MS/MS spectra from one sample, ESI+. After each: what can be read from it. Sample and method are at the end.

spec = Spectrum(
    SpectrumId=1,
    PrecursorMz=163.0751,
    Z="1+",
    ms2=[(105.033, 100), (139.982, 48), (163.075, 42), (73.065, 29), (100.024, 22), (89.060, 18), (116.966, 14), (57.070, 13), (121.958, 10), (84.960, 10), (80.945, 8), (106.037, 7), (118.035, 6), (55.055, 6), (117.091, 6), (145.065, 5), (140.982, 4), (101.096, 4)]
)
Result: Ion formula C10H11O2+; adduct and structure open. Observed at 222 s.

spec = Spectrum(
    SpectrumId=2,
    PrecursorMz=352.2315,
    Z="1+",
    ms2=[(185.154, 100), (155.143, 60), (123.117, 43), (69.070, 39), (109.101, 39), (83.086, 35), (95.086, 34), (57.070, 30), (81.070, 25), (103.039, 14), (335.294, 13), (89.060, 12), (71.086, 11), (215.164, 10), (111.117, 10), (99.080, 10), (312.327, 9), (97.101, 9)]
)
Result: By mass alone: 123.117 C9H15+, 111.117 C8H15+, 109.101 C8H13+, 103.039 C4H7O3+, 97.101 C7H13+, 95.086 C7H11+, 89.060 C4H9O2+, 83.086 C6H11+, 81.070 C6H9+, 71.086 C5H11+, 69.070 C5H9+, 57.070 C4H9+. Formula candidates: C16H34NO7+ (score 0.30, explains 93%); C20H34NO2S+ (score 0.23, explains 86%). Observed at 346 s.

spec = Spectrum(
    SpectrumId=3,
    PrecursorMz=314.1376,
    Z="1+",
    ms2=[(268.097, 100, "C16H14NO3+ (C2H6O lost)"), (149.060, 40, "C9H9O2+"), (286.107, 37, "C16H16NO4+ (C2H4 lost)"), (248.900, 17), (269.099, 14), (266.911, 10), (192.911, 9), (90.977, 8), (84.960, 8), (287.111, 7), (105.033, 6, "C7H5O+"), (220.906, 4), (187.112, 3), (80.948, 2), (210.922, 2), (268.911, 2), (233.843, 2), (230.891, 2)]
)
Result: [M+H]+ of C18H19NO4; best candidate, uncertain: Coumarin 314, CCOC(=O)c1cc2cc3c4c(c2oc1=O)CCCN4CCC3. This scan alone may not settle the call. Estimated probability 0.63. Observed at 281 s.
Candidates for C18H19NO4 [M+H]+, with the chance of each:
0.63 Coumarin 314, CCOC(=O)c1cc2cc3c4c(c2oc1=O)CCCN4CCC3
0.37 other

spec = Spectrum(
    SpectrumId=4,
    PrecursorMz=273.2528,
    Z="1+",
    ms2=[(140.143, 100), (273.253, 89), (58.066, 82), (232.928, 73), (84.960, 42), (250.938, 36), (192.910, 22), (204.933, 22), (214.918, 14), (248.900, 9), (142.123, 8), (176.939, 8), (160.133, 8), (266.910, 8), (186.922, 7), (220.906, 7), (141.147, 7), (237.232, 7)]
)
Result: By mass alone: 142.123 C8H16NO+, 140.143 C9H18N+, 58.066 C3H8N+. Observed at 21 s.

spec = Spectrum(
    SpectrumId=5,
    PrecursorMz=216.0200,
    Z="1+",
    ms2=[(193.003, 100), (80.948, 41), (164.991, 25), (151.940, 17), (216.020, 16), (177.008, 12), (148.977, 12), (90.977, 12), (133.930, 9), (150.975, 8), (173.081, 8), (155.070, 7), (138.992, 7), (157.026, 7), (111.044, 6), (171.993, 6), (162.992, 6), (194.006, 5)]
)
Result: Likely inorganic or metal-containing ion. This scan alone may not settle the call. Estimated probability 0.78. Observed at 463 s.

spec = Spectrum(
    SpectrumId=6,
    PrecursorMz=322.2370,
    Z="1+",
    ms2=[(109.101, 100, "C8H13+"), (71.086, 65, "C5H11+"), (95.085, 57, "C7H11+"), (89.060, 56), (69.070, 52, "C5H9+"), (322.237, 49, "precursor"), (185.153, 49, "C11H21O2+"), (123.080, 46, "C8H11O+"), (123.117, 43, "C9H15+"), (151.096, 38), (282.277, 34), (57.070, 34, "C4H9+"), (192.970, 33), (85.101, 32, "C6H13+"), (277.083, 31), (90.977, 30), (83.086, 28, "C6H11+"), (135.118, 28, "C10H15+")]
)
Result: Ion formula C19H32NO3+; adduct and structure open. This scan alone may not settle the call. Estimated probability 0.92. Observed at 315 s.

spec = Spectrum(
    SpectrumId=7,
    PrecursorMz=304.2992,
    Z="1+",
    ms2=[(304.299, 100, "precursor"), (91.054, 50, "C7H7+"), (212.237, 26, "C14H30N+ (C7H8 lost)"), (58.066, 17, "C3H8N+"), (90.977, 7), (213.241, 4), (92.058, 4), (113.060, 2), (85.065, 1), (180.102, 1)]
)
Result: Tentatively Benzododecinium, CCCCCCCCCCCC[N+](C)(C)Cc1ccccc1 or a related isomer (C21H38N, [M]+). Likely class: Benzene and substituted derivatives. Estimated probability 0.66. Observed at 310 s.
Candidates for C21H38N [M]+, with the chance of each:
0.66 Benzododecinium, CCCCCCCCCCCC[N+](C)(C)Cc1ccccc1
0.34 other

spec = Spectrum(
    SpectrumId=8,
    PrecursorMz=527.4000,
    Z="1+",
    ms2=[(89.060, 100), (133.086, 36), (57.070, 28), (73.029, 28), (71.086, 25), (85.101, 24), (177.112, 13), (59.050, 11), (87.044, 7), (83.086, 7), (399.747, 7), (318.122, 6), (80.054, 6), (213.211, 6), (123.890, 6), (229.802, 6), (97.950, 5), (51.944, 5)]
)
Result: By mass alone: 89.060 C4H9O2+, 87.044 C4H7O2+, 85.101 C6H13+, 83.086 C6H11+, 73.029 C3H5O2+, 71.086 C5H11+, 59.050 C3H7O+, 57.070 C4H9+. Commonly read as 89.060 (polyethylene glycol unit), though other structures fit. Observed at 363 s.

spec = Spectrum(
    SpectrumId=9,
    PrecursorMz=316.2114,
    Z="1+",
    ms2=[(316.212, 100, "precursor"), (149.060, 83, "C9H9O2+"), (216.123, 82, "C10H18NO4+"), (150.063, 11), (159.065, 10, "C7H11O4+"), (176.092, 10, "C7H14NO4+"), (105.033, 8, "C7H5O+"), (187.111, 8, "C13H15O+"), (123.117, 7, "C9H15+"), (58.066, 7, "C3H8N+"), (217.124, 7), (212.164, 6, "C12H22NO2+"), (80.008, 5), (85.065, 5, "C5H9O+")]
)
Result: Tentatively COC(=O)CCC(=O)OCCN1C(C)(C)CC(O)CC1(C)C or a related isomer (C16H29NO5, [M+H]+). Estimated probability 0.52. Observed at 90 s.
Candidates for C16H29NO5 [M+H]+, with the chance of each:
0.41 COC(=O)CCC(=O)OCCN1C(C)(C)CC(O)CC1(C)C
0.07 C=C(CC(=O)OC)OOCCN1C(C)(C)CC(O)CC1(C)C
0.05 COC(=O)CCC(=O)OCCN1C(C)(C)CCC(O)C1(C)C
0.47 other

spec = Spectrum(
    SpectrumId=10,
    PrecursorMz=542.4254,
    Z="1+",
    ms2=[(89.060, 100, "C4H9O2+"), (133.086, 52, "C6H13O3+"), (57.070, 22, "C4H9+"), (85.101, 20, "C6H13+"), (71.086, 18, "C5H11+"), (177.112, 17, "C8H17O4+"), (371.227, 8, "C16H35O9+"), (90.063, 6), (117.091, 5, "C6H13O2+"), (73.065, 5, "C4H9O+"), (87.044, 4, "C4H7O2+"), (134.090, 4), (243.232, 4), (447.348, 4), (287.257, 3), (64.978, 3), (525.399, 3)]
)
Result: Tentatively CCCCCCCCCCCOCCOCCOCCOCCOCCOCCOCCOCCO or a related isomer (C27H56O9, [M+NH4]+). Likely class: Organooxygen compounds. Estimated probability 0.60. Observed at 321 s.
Candidates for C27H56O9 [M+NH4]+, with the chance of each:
0.60 CCCCCCCCCCCOCCOCCOCCOCCOCCOCCOCCOCCO
0.40 other

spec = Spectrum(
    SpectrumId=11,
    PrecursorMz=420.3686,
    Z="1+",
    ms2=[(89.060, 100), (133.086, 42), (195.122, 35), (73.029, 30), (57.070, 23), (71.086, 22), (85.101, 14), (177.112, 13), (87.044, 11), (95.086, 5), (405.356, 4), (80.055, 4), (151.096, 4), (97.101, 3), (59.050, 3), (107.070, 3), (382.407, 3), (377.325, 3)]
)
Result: Formula candidates: C23H50NO5+ (score 0.60, explains 90%). The first would be C23H46O5 as [M+NH4]+. Assuming C23H50NO5+: main product ions: 195.122 C8H19O5+, 151.096 C6H15O4+, 95.086 C7H11+, 87.044 C4H7O2+, 85.101 C6H13+, 73.029 C3H5O2+, 71.086 C5H11+, 57.070 C4H9+. Observed at 349 s.

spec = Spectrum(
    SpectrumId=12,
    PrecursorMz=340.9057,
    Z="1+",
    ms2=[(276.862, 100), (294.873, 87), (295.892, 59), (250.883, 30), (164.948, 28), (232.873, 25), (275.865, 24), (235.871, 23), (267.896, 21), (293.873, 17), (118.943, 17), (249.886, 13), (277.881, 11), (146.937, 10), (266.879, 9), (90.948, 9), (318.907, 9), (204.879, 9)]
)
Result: Likely inorganic or metal-containing ion. Estimated probability 0.80. Observed at 467 s.

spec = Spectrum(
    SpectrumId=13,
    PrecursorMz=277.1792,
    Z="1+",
    ms2=[(235.169, 100, "C15H23O2+ (C2H2O lost)"), (277.179, 68, "precursor"), (57.070, 28, "C4H9+"), (90.977, 21), (165.055, 21, "C9H9O3+"), (236.173, 19), (147.044, 15, "C9H7O2+"), (157.049, 14), (179.107, 8, "C11H15O2+ (C6H10O lost)"), (221.118, 6, "C13H17O3+ (C4H8 lost)"), (233.132, 5), (213.922, 5), (91.054, 4, "C7H7+"), (203.106, 4), (105.069, 4), (117.070, 4), (71.086, 4), (114.155, 3)]
)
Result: Tentative composition C17H25O3+. This scan alone may not settle the call. Estimated probability 0.74. Observed at 317 s.
Candidates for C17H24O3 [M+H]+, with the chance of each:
0.10 C=C(C)Cc1c(O)cc(C(C)(C)C)c(OC(C)=O)c1C
0.03 1-(4-hexoxy-2-hydroxy-5-prop-2-enylphenyl)ethanone, C=CCc1cc(C(C)=O)c(O)cc1OCCCCCC
0.03 (2,6-ditert-butyl-4-formylphenyl) acetate, CC(=O)Oc1c(C(C)(C)C)cc(C=O)cc1C(C)(C)C
0.84 other

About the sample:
MS platform: Q Exactive
Study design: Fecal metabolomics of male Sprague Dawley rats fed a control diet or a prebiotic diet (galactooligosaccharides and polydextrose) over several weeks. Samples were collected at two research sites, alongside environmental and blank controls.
Run details: run type: blank
Dataset: ONR RatStudy
